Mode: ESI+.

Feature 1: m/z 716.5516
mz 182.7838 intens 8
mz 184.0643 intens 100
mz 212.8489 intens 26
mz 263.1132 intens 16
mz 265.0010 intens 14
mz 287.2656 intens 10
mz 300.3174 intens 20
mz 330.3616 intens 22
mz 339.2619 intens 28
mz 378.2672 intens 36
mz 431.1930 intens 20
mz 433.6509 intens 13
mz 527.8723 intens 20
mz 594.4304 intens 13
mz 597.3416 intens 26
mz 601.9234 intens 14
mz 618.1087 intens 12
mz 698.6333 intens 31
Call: The ion is C40H79NO7P+. A better scan would help confirm this. tR 3543 s.

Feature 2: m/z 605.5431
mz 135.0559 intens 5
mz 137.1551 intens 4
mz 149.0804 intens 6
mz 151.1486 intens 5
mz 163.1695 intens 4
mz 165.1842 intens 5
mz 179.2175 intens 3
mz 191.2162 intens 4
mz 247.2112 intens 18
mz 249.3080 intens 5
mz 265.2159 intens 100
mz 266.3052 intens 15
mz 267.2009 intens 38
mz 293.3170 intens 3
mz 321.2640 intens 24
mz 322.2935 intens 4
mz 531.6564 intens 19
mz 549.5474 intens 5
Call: The ion is C39H73O4+. A better scan would help confirm this. tR 3545 s.

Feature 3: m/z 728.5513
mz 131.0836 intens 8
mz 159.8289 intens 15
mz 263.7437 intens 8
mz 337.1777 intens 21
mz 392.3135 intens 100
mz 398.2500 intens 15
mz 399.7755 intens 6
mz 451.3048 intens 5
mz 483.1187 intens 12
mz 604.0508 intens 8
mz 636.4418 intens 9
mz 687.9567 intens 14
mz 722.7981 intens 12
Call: The ion is C41H79NO7P+. A better scan would help confirm this. tR 3547 s.

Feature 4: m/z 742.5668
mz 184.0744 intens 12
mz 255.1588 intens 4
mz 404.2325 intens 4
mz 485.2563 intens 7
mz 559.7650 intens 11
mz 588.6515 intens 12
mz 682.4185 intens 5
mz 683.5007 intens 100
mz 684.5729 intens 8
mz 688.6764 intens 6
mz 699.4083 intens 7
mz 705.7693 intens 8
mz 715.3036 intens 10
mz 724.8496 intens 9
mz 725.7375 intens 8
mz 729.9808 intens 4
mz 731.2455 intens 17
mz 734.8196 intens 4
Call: The ion is C42H81NO7P+. A better scan would help confirm this. tR 3582 s.

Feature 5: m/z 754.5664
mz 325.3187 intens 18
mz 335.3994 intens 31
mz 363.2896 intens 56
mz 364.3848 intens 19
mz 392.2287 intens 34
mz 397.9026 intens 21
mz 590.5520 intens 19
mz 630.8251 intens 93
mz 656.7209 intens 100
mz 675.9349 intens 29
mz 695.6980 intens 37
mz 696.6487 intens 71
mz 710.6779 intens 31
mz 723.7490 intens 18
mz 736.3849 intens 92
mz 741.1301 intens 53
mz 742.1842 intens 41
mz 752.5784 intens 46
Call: The ion is C43H81NO7P+. A better scan would help confirm this. tR 3587 s.

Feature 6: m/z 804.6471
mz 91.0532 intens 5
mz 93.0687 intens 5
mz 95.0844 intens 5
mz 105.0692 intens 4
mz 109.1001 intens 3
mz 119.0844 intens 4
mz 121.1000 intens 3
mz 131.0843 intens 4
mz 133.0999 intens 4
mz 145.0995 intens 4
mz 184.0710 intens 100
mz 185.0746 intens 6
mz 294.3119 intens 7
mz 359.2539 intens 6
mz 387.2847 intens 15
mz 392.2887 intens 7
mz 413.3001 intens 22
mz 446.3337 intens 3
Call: Small ions: 95.0844 C7H11+, 91.0532 C7H7+. tR 3588 s.

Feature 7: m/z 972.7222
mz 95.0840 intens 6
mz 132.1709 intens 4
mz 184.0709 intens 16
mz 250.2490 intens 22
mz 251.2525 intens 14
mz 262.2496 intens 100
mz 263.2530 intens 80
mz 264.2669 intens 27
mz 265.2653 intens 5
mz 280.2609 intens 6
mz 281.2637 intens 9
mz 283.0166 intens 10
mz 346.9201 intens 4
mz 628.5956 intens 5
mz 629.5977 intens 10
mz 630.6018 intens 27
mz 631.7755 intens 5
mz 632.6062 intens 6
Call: Ion C54H102NO13+, likely [M+H]+ of C54H101NO13; structure open. tR 3598 s.

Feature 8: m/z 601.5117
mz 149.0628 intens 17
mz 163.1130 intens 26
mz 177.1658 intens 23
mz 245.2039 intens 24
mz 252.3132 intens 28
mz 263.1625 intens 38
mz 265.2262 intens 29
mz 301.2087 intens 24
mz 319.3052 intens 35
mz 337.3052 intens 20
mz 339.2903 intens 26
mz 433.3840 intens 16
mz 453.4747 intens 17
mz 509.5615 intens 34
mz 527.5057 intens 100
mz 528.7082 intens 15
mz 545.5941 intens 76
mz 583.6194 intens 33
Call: Ion formula probably C39H69O4+. A better scan would help confirm this. Some main peaks are unassigned, so the spectrum may be mixed. tR 3603 s.

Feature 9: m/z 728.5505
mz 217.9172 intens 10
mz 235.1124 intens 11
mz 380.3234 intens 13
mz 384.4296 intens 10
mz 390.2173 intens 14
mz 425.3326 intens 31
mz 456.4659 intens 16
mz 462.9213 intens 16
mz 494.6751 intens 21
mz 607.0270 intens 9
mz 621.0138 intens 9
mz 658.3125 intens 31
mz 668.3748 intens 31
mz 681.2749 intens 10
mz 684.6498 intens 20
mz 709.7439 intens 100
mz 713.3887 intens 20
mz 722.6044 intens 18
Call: The ion is C41H79NO7P+. A better scan would help confirm this. tR 3610 s.

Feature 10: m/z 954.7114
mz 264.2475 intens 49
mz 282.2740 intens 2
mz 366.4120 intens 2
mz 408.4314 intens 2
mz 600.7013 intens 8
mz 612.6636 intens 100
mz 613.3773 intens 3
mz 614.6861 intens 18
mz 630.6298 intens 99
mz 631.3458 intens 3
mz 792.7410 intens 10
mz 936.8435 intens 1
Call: The ion is C54H100NO12+. A better scan would help confirm this. tR 3610 s.

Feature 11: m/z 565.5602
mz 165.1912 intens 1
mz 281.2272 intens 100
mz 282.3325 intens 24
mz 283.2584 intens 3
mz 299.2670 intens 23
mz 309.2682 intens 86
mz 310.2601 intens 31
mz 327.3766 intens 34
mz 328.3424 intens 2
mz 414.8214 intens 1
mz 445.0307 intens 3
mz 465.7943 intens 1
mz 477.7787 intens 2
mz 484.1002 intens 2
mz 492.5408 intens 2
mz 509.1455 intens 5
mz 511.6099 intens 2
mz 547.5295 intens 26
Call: The ion is C36H73N2O2+. A better scan would help confirm this. tR 3628 s.

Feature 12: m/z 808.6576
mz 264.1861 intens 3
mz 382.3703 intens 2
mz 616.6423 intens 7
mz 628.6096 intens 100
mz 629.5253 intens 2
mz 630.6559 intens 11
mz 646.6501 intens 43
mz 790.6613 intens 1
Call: The ion is C48H90NO8+. A better scan would help confirm this. tR 3636 s.
Annotated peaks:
- 628.6096 C43H80O2+•

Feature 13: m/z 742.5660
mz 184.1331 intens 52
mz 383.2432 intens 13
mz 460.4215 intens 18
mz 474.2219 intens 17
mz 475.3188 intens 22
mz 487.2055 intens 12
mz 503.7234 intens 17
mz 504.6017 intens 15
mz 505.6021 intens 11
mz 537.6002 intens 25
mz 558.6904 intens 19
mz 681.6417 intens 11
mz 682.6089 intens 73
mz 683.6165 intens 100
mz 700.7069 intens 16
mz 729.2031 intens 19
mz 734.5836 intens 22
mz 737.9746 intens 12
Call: Ion formula probably C42H81NO7P+. A better scan would help confirm this. tR 3647 s.

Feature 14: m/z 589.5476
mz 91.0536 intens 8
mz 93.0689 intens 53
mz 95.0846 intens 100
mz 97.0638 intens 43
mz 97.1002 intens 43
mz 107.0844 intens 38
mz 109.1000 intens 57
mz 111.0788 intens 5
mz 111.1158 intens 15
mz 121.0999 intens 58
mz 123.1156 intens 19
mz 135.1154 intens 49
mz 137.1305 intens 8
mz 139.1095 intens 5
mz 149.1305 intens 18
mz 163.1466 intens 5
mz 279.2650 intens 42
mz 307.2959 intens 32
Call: Ion C39H73O3+, likely [M+H]+ of C39H72O3; structure open. tR 3650 s.
Annotated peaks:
- 91.0536 C7H7+
- 93.0689 C7H9+
- 95.0846 C7H11+
- 97.0638 C6H9O+
- 97.1002 C7H13+
- 107.0844 C8H11+
- 109.1000 C8H13+
- 111.0788 C7H11O+
- 111.1158 C8H15+
- 121.0999 C9H13+
- 123.1156 C9H15+
- 135.1154 C10H15+
- 137.1305 C10H17+
- 139.1095 C9H15O+
- 149.1305 C11H17+
- 163.1466 C12H19+
- 279.2650 C19H35O+
- 307.2959 C21H39O+

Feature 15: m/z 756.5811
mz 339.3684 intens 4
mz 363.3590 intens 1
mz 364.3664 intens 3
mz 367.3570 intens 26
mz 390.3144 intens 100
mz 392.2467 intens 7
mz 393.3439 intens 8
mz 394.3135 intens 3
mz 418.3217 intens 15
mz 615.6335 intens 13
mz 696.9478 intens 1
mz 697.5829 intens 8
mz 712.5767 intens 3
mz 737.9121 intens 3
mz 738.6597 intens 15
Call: The ion is C43H83NO7P+. A better scan would help confirm this. tR 3653 s.

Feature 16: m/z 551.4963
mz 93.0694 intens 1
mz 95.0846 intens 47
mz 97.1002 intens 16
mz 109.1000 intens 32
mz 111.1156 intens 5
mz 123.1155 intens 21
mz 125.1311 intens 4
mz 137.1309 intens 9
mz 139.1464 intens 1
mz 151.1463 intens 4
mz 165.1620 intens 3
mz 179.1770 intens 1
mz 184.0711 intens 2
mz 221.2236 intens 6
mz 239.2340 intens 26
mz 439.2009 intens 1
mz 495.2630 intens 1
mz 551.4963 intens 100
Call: The ion is C35H67O4+. tR 3670 s.
Annotated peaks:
- 95.0846 C7H11+
- 97.1002 C7H13+
- 109.1000 C8H13+
- 111.1156 C8H15+
- 123.1155 C9H15+
- 125.1311 C9H17+
- 137.1309 C10H17+
- 151.1463 C11H19+
- 165.1620 C12H21+
- 221.2236 C16H29+
- 239.2340 C16H31O+
- 551.4963 C35H67O4+ precursor

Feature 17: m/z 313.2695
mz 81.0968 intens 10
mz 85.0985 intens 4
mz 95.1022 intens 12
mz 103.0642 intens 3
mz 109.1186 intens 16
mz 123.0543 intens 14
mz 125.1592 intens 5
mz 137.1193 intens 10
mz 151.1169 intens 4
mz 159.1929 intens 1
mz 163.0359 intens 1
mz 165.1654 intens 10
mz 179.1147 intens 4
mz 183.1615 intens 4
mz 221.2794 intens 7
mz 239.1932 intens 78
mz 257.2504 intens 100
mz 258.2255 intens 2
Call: The ion is C19H37O3+. A better scan would help confirm this. Some main peaks are unassigned, so the spectrum may be mixed. tR 3673 s.

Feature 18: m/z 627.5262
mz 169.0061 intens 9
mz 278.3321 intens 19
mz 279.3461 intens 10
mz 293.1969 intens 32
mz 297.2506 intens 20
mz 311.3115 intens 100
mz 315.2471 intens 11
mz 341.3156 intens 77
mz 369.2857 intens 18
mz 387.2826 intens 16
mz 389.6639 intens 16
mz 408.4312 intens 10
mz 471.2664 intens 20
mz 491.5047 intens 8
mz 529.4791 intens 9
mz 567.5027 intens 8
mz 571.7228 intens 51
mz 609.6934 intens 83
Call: The ion is C39H72NaO4+. This ion alone may not settle the call. tR 3680 s.

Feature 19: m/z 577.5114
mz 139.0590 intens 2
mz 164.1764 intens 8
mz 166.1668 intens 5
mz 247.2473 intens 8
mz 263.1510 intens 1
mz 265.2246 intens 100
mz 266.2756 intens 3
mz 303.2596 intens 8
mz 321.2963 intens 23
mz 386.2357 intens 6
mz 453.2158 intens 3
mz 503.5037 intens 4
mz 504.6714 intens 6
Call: The ion is C37H69O4+. A better scan would help confirm this. tR 3683 s.

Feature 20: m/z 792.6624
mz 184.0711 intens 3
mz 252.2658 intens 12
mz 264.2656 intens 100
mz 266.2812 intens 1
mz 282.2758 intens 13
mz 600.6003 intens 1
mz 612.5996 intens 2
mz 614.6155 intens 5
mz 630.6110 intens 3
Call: Probably HexCer 42:2;O2, C48H91NO8, as [M+H-H2O]+. tR 3684 s.
Annotated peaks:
- 252.2658 C17H34N+
- 264.2656 C18H34N+
- 282.2758 C18H36NO+
- 614.6155 C42H80NO+

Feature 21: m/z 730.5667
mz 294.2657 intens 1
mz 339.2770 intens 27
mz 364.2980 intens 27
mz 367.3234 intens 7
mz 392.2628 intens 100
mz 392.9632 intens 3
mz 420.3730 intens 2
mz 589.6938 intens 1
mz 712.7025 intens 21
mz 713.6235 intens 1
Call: Ion formula probably C41H81NO7P+. tR 3685 s.

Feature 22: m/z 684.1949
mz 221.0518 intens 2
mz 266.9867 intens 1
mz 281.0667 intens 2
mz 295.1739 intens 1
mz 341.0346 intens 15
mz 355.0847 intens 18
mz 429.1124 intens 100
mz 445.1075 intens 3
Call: Reads as siloxane background ion. A better scan would help confirm this. tR 3685 s.

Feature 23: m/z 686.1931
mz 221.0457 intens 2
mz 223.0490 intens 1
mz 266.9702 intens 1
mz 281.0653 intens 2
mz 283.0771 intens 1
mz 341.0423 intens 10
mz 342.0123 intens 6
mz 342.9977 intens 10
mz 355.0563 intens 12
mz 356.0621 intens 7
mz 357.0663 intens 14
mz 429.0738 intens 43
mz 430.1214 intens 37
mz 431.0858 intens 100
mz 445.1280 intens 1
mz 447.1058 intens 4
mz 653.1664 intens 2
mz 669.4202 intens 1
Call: Reads as siloxane background ion. A better scan would help confirm this. tR 3686 s.

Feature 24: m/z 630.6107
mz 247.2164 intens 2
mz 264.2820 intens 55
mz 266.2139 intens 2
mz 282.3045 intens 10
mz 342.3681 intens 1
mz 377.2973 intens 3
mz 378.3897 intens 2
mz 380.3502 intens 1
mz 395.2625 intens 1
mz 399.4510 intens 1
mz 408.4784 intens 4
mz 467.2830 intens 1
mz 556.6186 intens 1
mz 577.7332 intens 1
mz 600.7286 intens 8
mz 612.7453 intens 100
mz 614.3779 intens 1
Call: The ion is C42H80NO2+. A better scan would help confirm this. Some main peaks are unassigned, so the spectrum may be mixed. tR 3689 s.

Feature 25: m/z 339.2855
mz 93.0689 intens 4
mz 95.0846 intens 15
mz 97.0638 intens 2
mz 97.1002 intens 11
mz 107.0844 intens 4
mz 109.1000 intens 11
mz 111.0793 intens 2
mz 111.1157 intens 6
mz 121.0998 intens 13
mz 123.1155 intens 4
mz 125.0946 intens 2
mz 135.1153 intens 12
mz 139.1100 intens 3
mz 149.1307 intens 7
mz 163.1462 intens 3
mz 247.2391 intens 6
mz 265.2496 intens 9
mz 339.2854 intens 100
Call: Tentatively the lipid MG 18:1 (C21H40O4, [M+H-H2O]+). tR 3689 s.
Annotated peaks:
- 93.0689 C7H9+
- 95.0846 C7H11+
- 97.0638 C6H9O+
- 97.1002 C7H13+
- 107.0844 C8H11+
- 109.1000 C8H13+
- 111.0793 C7H11O+
- 111.1157 C8H15+
- 121.0998 C9H13+
- 123.1155 C9H15+
- 125.0946 C8H13O+
- 135.1153 C10H15+
- 139.1100 C9H15O+
- 149.1307 C11H17+
- 163.1462 C12H19+
- 247.2391 C18H31+ (loss of C3H8O3)
- 265.2496 C18H33O+ (loss of C3H6O2)
- 339.2854 C21H39O3+ precursor

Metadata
Source: Homo sapiens
Instrument: LTQ Orbitrap Velos
Run details: time: 24 h; material: cultured lung cells, lipid extract; extract: MPLEx chloroform/methanol, organic phase (lipids); treatment: pandemic H1N1 influenza virus (Cal04); strain: Calu-3; method: lipidomics LC-MS/MS, positive mode, C18 column, LTQ Orbitrap Velos
Dataset: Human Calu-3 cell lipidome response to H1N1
Tags: omics, lipidomics, H7N9
Repository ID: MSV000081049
